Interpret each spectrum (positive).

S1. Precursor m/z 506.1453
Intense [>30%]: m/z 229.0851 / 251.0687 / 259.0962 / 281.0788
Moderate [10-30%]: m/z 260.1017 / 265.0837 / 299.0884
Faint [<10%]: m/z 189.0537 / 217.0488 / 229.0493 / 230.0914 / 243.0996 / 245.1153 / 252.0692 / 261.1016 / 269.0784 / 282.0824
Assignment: Tentative formulas, best first: C22H29NNaO9S+, score 0.18. Elutes at 43 s.

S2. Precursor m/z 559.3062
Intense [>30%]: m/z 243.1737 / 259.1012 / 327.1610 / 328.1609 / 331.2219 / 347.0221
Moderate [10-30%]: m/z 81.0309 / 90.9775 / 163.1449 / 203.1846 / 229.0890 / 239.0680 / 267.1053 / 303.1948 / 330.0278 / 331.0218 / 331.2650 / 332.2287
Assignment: No confident match or formula. Elutes at 47 s.

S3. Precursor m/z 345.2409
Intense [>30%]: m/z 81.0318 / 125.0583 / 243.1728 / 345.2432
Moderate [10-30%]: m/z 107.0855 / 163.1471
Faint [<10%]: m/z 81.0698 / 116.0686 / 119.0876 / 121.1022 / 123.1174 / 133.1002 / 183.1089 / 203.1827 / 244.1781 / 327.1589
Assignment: Likely formula C20H34O3 ([M+Na]+, ion C20H34NaO3+). (p = 0.82). Elutes at 49 s.
Peak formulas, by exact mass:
81.0318 C3H6NaO+
81.0698 C6H9+
107.0855 C8H11+
123.1174 C9H15+
133.1002 C10H13+
163.1471 C12H19+
345.2432 precursor
Chance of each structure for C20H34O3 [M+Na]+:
0.11 CC(C)CC(=O)OC1CC2(C)OC(C)(C)C1CC1C(C)CCC12
0.05 CC1=CCC2(C)CCC(O)(C(C)C)C2C(OC(=O)CC(C)C)C1
0.04 CCC(C)C(=O)OC(C)(C)C12CC3CC(C1)C(C(C)(C)O)(C3)C2
0.80 not listed

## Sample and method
MS platform: maXis 4G
Run type: blank
Method: maXis 4G LC-MS
Project: UCR citrus survivor study orchard samples 2018
Keywords: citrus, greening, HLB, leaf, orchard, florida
